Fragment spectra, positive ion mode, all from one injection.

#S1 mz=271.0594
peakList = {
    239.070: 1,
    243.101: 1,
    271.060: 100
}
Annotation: Tentative composition C15H11O5+. May be an in-source fragment. Elutes at 368 s.

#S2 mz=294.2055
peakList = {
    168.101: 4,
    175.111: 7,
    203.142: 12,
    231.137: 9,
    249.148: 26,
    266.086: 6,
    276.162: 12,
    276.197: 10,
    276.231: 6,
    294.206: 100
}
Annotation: Neutral losses: C2H7N to 249.148, C3H9NO2 to 203.142. Fragments: 249.148 C15H21O3+, 231.137 C15H19O2+, 203.142 C14H19O+, 175.111 C12H15O+. Ion C17H28NO3+, likely [M+H]+ of C17H27NO3; structure open. Confidence 0.78. Elutes at 369 s.

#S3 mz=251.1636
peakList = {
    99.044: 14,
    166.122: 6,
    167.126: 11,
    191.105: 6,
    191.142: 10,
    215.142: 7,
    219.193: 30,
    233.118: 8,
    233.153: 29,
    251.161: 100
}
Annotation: Neutral losses: H2O to 233.153, 2 H2O to 215.142, C2H4O2 to 191.142. Small ions: 99.044 C5H7O2+. Elutes at 376 s.

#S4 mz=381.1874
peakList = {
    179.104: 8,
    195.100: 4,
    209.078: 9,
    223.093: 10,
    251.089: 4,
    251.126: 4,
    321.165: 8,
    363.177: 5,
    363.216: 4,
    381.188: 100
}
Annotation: Neutral losses: H2O to 363.177. Tentative composition C18H30NaO7+. Confidence 0.55. Elutes at 381 s.

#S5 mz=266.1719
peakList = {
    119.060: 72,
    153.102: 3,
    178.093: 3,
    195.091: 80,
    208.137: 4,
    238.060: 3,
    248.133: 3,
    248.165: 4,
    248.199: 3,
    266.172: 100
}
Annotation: Composition C13H25NNaO3+; not identified further. Another ion of the same compound would help confirm this. Elutes at 386 s.

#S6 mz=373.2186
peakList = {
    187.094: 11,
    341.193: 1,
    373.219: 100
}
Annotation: Neutral losses: CH4O to 341.193. Tentative composition C17H34NaO7+. Confidence 0.81. Elutes at 389 s.

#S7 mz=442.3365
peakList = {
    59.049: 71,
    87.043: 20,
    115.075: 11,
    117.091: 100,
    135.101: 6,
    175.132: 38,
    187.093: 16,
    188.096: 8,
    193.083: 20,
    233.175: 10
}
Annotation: Main product ions: 175.132 C9H19O3+, 117.091 C6H13O2+, 59.049 C3H7O+. [M+NH4]+ of C21H44O8, probably PPG (7), CC(O)COC(C)COC(C)COC(C)COC(C)COC(C)COC(C)CO. Likely class: Organooxygen compounds. Confidence 0.82. Elutes at 391 s.
Candidates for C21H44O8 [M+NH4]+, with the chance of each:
- PPG (7), CC(O)COC(C)COC(C)COC(C)COC(C)COC(C)COC(C)CO: 82%
- CC(O)COCC(C)OCC(C)OCC(C)OCC(C)OCC(C)OCC(C)O: 3%
- something else: 15%

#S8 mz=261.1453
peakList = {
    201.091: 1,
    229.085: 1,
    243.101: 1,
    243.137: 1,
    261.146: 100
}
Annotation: Composition C14H22NaO3+; not identified further. Another ion of the same compound would help confirm this. Elutes at 395 s.

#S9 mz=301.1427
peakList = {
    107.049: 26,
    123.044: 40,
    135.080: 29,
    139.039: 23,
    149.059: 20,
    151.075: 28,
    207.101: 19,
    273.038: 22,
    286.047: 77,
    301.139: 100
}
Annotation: Fragments: 135.080 C9H11O+, 123.044 C7H7O2+. Ion C18H21O4+, likely [M+H]+ of C18H20O4; structure open. Confidence 0.91. Elutes at 396 s.
Candidates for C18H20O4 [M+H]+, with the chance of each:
- 3'-hydroxylarreatricin, CC1C(c2ccc(O)cc2)OC(c2ccc(O)c(O)c2)C1C: 24%
- CC(CC1=CC(=O)C(=O)C=C1)C(C)Cc1ccc(O)c(O)c1: 4%
- 3,4,3',4'-tetrahydroxy-alpha,alpha'-diethylstilbene, CCC(=C(CC)c1ccc(O)c(O)c1)c1ccc(O)c(O)c1: 3%
- something else: 69%

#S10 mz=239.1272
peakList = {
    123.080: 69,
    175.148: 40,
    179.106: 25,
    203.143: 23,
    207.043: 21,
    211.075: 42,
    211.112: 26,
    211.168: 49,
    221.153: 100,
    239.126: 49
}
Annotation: Neutral losses: C2H4O2 to 179.106. Ion C13H19O4+, likely [M+H]+ of C13H18O4; structure open. Confidence 0.84. Elutes at 400 s.

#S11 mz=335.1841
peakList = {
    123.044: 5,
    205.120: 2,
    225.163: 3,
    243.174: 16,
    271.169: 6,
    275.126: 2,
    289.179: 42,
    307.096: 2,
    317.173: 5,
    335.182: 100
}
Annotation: Neutral losses: H2O to 317.173, CH2O2 to 289.179, CH2O2 + H2O to 271.169. Small ions: 123.044 C7H7O2+. Tentative formulas, best first: C19H27O5+, score 0.95. Top candidate: [M+H]+ of C19H26O5. Elutes at 405 s.

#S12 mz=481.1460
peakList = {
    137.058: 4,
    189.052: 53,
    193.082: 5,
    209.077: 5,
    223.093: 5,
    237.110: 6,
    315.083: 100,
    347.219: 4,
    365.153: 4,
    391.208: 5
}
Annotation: Ion C24H26NaO9+, likely [M+Na]+ of C24H26O9; structure open. Confidence 0.88. Elutes at 412 s.
Candidates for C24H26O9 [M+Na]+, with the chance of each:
- COc1cc(C(C)=O)ccc1OC1OC(COC(=O)C=Cc2ccccc2)C(O)C(O)C1O: 11%
- something else: 89%

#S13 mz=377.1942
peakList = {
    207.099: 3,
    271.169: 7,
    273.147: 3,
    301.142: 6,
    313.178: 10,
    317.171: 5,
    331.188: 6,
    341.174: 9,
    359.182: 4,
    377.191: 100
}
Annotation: Neutral losses: 2 H2O to 341.174, CH2O2 to 331.188, CH2O2 + H2O to 313.178. Elutes at 412 s.

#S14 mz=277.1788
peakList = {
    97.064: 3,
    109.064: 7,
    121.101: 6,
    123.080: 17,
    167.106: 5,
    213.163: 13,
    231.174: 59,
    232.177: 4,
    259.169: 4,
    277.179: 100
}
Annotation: Neutral losses: CH2O2 to 231.174, CH2O2 + H2O to 213.163. Fragment formulas: 231.174 C16H23O+, 213.163 C16H21+, 167.106 C10H15O2+, 123.080 C8H11O+, 121.101 C9H13+, 109.064 C7H9O+. [M+H]+ of C17H24O3; best candidate, uncertain: 13-Keto-8(14)-Podocarpen-18-oic acid, CC1(C(=O)O)CCCC2(C)C3CCC(=O)C=C3CCC12. Confidence 0.60. Elutes at 417 s.
Candidates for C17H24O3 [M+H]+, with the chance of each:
- 13-Keto-8(14)-Podocarpen-18-oic acid, CC1(C(=O)O)CCCC2(C)C3CCC(=O)C=C3CCC12: 60%
- CC1(C(=O)O)CCC2C(CCC3=CC(=O)CCC32C)C1: 4%
- CC(C)=C1CC(C)(C(=O)O)C23CCCC12CC(=O)CC3: 3%
- something else: 33%

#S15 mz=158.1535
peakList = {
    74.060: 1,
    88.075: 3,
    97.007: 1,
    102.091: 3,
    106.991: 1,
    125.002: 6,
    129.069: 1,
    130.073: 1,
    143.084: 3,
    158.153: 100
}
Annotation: Neutral losses: C4H8 to 102.091. Ion C9H20NO+, likely [M+H]+ of C9H19NO; structure open. Elutes at 421 s.

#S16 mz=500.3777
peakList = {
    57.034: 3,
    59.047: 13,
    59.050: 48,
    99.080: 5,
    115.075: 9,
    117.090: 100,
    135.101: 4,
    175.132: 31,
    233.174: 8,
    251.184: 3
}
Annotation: Assigned ions: 175.132 C9H19O3+, 117.090 C6H13O2+, 115.075 C6H11O2+, 59.050 C3H7O+. [M+NH4]+ of C24H50O9, probably PPG (8), CC(O)COC(C)COC(C)COC(C)COC(C)COC(C)COC(C)COC(C)CO. Confidence 0.85. Elutes at 428 s.
Candidates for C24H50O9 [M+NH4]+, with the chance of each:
- PPG (8), CC(O)COC(C)COC(C)COC(C)COC(C)COC(C)COC(C)COC(C)CO: 85%
- something else: 15%

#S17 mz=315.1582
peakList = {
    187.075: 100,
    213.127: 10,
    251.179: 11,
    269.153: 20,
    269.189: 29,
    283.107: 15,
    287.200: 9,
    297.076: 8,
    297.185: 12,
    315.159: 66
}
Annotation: Neutral losses: CH2O2 to 269.153. [M+H]+ of C19H22O4; best candidate, uncertain: CC(=O)c1ccc2c(c1)C(=O)CC1C(C)(C(=O)O)CCCC21C. Likely class: Prenol lipids. Confidence 0.52. Elutes at 435 s.
Candidates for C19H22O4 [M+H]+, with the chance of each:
- CC(=O)c1ccc2c(c1)C(=O)CC1C(C)(C(=O)O)CCCC21C: 52%
- something else: 48%

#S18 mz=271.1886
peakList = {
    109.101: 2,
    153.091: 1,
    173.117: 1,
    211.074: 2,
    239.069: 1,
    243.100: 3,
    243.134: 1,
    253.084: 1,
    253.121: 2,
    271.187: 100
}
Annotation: Small ions: 153.091 C9H13O2+, 109.101 C8H13+. Elutes at 435 s.

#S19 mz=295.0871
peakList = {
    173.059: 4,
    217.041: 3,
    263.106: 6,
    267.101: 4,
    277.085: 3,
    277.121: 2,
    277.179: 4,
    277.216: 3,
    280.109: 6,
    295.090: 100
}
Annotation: Neutral losses: C6H6 to 217.041. Elutes at 437 s.

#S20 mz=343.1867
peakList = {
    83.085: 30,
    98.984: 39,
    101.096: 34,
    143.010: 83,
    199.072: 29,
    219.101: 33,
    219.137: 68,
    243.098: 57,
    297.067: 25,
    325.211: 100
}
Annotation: Tentative composition C14H32O7P+. This scan alone may not settle the call. Elutes at 437 s.

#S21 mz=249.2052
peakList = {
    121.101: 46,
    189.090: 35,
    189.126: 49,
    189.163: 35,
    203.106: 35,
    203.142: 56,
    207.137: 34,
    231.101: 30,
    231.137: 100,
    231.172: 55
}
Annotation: Tentative composition C13H29O4+. This spectrum alone may not be enough to confirm it. Elutes at 438 s.

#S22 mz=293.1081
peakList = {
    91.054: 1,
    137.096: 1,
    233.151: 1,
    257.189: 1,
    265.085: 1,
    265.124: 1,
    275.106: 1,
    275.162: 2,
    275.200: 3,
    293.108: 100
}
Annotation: Small ions: 91.054 C7H7+. Often a marker: 91.054 (benzyl or tropylium); isomers are possible. Elutes at 447 s.

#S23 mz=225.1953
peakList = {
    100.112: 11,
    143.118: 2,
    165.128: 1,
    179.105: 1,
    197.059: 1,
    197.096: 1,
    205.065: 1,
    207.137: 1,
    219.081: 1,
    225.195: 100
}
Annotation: Tentatively Dicyclohexylurea, O=C(NC1CCCCC1)NC1CCCCC1 or a related isomer (C13H24N2O, [M+H]+). This scan alone may not settle the call. Confidence 0.64. Elutes at 449 s.
Candidates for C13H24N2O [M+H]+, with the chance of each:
- Dicyclohexylurea, O=C(NC1CCCCC1)NC1CCCCC1: 30%
- something else: 70%

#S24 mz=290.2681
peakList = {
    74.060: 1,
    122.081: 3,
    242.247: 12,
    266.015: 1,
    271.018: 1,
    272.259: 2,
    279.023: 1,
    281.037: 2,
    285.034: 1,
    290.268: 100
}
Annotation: Composition C16H36NO3+; not identified further. This scan alone may not settle the call. Confidence 0.94. Elutes at 450 s.

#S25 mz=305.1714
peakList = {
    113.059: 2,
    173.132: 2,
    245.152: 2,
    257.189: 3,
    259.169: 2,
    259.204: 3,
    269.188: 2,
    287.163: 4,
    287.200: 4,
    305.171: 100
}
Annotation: Ion C16H26NaO4+, likely [M+Na]+ of C16H26O4; structure open. Elutes at 454 s.

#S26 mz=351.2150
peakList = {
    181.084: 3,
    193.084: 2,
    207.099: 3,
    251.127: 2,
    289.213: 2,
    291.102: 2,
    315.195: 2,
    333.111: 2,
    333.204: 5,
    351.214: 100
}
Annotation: Neutral losses: H2O to 333.204. Composition C20H31O5+; not identified further. This scan alone may not settle the call. Elutes at 454 s.

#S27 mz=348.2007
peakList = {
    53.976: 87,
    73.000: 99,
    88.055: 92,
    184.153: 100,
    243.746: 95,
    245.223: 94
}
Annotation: Tentative composition C16H30NO7+. This scan alone may not settle the call. Elutes at 455 s.

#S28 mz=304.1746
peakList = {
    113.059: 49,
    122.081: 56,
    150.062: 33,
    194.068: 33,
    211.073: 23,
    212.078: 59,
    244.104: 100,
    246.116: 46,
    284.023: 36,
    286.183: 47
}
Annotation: Composition C14H26NO6+; not identified further. This scan alone may not settle the call. Elutes at 456 s.

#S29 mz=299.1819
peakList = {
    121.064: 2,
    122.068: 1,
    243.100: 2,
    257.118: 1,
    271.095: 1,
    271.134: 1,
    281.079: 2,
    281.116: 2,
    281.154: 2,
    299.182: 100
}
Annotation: Unassigned. Elutes at 460 s.

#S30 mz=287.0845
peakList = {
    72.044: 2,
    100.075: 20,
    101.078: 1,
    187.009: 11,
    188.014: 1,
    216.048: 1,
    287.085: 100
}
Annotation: Small ions: 100.075 C5H10NO+, 72.044 C3H6NO+. Elutes at 461 s.

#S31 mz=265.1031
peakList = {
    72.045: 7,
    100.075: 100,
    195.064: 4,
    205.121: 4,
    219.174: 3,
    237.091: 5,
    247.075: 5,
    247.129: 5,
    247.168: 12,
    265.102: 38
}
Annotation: Small ions: 100.075 C5H10NO+. Tentative formulas, best first: C10H21N2O2S2+, score 0.10. Elutes at 464 s.

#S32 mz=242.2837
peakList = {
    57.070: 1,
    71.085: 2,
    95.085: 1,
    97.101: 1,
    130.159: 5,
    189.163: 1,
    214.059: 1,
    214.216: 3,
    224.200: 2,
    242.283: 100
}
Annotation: Peaks explained: 130.159 C8H20N+, 71.085 C5H11+, 57.070 C4H9+. Composition C16H36N+; not identified further. Elutes at 476 s.

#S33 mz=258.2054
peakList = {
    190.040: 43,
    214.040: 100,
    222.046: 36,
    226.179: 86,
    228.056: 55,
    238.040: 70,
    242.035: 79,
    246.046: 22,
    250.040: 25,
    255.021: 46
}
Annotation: Neutral losses: CH4O to 226.179. Tentative composition C14H28NO3+. This scan alone may not settle the call. Elutes at 478 s.

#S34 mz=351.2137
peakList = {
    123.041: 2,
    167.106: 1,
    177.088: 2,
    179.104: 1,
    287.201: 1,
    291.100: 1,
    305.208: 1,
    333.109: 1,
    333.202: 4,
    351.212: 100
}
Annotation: Neutral losses: H2O to 333.202, CH2O2 to 305.208. Tentative composition C18H32NaO5+. This spectrum alone may not be enough to confirm it. Confidence 0.55. Elutes at 481 s.

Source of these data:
Source given for the study: environmental samples
MS platform: LTQ Orbitrap Elite
Study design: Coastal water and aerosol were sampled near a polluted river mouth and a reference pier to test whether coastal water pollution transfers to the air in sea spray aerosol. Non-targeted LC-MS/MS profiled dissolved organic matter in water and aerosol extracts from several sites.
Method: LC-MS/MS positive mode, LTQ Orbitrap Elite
Material: aerosol
Setting: coastal air
Latitude and longitude as deposited: 32.87 N, 117.25 W
Data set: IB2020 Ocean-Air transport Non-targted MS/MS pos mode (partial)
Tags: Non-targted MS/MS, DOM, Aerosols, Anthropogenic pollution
